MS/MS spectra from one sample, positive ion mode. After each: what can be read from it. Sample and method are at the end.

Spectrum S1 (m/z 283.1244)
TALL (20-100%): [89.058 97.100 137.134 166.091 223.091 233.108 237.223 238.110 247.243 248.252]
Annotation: Best ion formula, uncertain: C11H20N2NaO5+. This ion alone may not settle the call. Retention time: 1.6 min.

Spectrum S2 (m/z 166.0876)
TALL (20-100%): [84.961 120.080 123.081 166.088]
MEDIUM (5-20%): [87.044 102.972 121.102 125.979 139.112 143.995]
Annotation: Neutral losses: HNCO to 123.081. Low-mass fragments fit 87.044 C4H7O2+. No confident formula. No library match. Retention time: 1.9 min.

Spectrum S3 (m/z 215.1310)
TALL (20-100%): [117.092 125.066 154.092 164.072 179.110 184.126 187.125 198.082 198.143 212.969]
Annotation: Neutral losses: 2 H2O to 179.110. No confident formula. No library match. Retention time: 2.2 min.

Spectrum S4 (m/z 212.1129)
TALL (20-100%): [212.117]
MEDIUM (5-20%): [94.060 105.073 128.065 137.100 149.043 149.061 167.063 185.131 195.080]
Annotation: No confident formula. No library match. Retention time: 2.5 min.

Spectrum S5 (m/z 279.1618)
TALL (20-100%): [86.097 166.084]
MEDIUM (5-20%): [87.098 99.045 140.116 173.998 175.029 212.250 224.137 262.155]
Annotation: Low-mass fragments fit 99.045 C5H7O2+, 86.097 C5H12N+. Possible markers: 86.097 (leucine or isoleucine immonium). No confident formula. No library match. Retention time: 2.5 min.

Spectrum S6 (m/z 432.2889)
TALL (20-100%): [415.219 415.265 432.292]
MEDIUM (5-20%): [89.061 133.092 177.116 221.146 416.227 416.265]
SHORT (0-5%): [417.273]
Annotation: Best ion formula, uncertain: C29H38NO2+. Confidence 0.57. Retention time: 2.6 min.
Fragment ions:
415.265 = C29H35O2+ (NH3 lost)
432.292 = C29H38NO2+ precursor

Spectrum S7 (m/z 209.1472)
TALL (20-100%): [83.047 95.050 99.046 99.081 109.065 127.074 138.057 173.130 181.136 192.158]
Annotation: No confident formula. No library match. Retention time: 2.6 min.

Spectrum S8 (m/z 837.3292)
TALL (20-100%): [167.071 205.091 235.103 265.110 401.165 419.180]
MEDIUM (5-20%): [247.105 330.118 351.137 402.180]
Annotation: Best ion formula, uncertain: C44H53O16+. A better scan would help confirm this. Much of the strong signal is not assigned to this ion. Retention time: 3.1 min.

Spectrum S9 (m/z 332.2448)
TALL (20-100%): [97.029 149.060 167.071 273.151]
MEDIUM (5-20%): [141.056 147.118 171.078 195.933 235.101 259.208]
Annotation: Formula candidates: C17H34NO5+ (score 0.09, explains 33%). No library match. Retention time: 3.7 min.

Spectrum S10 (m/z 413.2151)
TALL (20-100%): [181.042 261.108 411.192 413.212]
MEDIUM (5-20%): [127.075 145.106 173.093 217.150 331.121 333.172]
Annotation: Composition C19H34NaO8+; not identified further. This ion alone may not settle the call. Retention time: 3.9 min.

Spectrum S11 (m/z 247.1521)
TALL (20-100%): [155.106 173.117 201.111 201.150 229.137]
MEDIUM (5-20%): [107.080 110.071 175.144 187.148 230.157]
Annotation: Best ion formula, uncertain: C12H23O5+. A better scan would help confirm this. Confidence 0.79. Retention time: 4.0 min.
Fragment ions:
155.106 = C9H15O2+ (C3H8O3 lost)
173.117 = C9H17O3+ (C3H6O2 lost)
201.111 = C10H17O4+ (C2H6O lost)
201.150 = C11H21O3+ (CH2O2 lost)
Possible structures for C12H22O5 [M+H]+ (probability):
(2-hydroxy-3-propanoyloxypropyl) hexanoate, CCCCCC(=O)OCC(O)COC(=O)CC (10%)
other (90%)

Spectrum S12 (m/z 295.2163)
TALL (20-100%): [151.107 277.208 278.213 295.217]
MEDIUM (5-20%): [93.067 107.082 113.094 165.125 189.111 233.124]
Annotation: Neutral losses: H2O to 277.208. No confident formula. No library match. Retention time: 4.2 min.

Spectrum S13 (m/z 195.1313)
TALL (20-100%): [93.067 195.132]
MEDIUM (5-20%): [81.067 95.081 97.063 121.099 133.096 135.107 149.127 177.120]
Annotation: Neutral losses: CH2O2 to 149.127. No confident formula. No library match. Retention time: 4.2 min.

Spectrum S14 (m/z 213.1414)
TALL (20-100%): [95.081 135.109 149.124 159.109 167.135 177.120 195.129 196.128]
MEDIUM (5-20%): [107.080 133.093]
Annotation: Neutral losses: CH2O2 to 167.135. Low-mass fragments fit 107.080 C3H11N2O2+. No confident formula. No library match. Retention time: 4.2 min.

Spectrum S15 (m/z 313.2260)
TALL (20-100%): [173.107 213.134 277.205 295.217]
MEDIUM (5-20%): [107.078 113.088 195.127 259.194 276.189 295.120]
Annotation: Neutral losses: H2O to 295.217, 2 H2O to 277.205, 3 H2O to 259.194. No confident formula. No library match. Retention time: 4.2 min.

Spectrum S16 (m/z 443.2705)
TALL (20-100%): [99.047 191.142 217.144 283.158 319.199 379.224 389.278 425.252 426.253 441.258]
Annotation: No confident formula. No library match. Retention time: 4.5 min.

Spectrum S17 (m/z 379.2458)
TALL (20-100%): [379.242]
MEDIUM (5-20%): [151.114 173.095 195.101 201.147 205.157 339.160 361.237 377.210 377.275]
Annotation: Neutral losses: H2O to 361.237. No confident formula. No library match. Retention time: 6.1 min.

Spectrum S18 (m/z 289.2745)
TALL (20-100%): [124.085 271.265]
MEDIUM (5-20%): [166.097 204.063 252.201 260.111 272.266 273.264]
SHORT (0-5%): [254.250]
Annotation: Neutral losses: H2O to 271.265. Formula candidates: C17H37O3+ (score 0.59, explains 26%). If right, neutral C17H36O3, [M+H]+. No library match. Retention time: 7.9 min.

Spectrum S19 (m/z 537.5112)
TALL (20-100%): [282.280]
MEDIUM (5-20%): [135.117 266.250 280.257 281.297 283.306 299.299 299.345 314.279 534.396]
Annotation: Low-mass fragments fit 135.117 C10H15+. Formula candidates: C32H65N4O2+ (score 0.31, explains 51%). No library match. Retention time: 8.4 min.

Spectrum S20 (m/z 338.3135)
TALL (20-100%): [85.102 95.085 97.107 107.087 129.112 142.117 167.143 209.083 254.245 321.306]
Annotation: Low-mass fragments fit 107.087 C8H11+, 95.085 C7H11+, 85.102 C6H13+. No confident formula. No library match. Retention time: 8.5 min.

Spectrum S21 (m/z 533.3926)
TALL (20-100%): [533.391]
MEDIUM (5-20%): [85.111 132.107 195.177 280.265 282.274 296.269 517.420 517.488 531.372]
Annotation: No confident formula. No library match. Retention time: 8.6 min.

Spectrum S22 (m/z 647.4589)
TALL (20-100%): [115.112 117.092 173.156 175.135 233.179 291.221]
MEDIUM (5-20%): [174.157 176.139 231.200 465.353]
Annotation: Low-mass fragments fit 117.092 C6H13O2+. No confident formula. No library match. Retention time: 9.2 min.

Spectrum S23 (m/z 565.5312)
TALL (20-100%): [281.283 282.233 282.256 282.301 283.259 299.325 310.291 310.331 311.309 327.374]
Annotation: Best ion formula, uncertain: C35H69N2O3+. This ion alone may not settle the call. Retention time: 9.8 min.

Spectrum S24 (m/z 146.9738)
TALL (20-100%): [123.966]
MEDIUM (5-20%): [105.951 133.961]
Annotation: Reads as inorganic or metal-containing ion. Confidence 0.80. Retention time: 9.8 min.

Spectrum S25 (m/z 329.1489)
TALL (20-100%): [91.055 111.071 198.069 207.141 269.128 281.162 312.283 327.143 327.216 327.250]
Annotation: Neutral losses: C2H4O2 to 269.128. Low-mass fragments fit 91.055 C7H7+. Possible markers: 91.055 (benzyl or tropylium). No confident formula. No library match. Retention time: 9.9 min.

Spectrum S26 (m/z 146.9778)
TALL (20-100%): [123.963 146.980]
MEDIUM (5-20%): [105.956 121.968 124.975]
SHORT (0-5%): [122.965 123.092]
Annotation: Reads as inorganic or metal-containing ion. Confidence 0.80. Retention time: 9.9 min.

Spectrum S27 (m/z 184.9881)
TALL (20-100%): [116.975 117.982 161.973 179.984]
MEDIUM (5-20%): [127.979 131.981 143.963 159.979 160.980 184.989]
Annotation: Reads as inorganic or metal-containing ion. A better scan would help confirm this. Confidence 0.73. Retention time: 10.0 min.

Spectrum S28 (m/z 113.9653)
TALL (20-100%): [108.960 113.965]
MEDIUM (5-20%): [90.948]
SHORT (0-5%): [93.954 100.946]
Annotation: Reads as inorganic or metal-containing ion. A better scan would help confirm this. Confidence 0.76. Retention time: 10.0 min.

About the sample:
Species: Homo sapiens
Acquired on: maXis
Study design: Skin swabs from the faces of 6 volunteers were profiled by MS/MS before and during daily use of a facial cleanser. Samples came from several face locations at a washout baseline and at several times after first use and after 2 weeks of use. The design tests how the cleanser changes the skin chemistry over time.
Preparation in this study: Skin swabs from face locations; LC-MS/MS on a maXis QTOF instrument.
Time: day 1, 8 hours after first use
Material: facial skin swab
Treatment: Colgate facial cleanser
Dataset: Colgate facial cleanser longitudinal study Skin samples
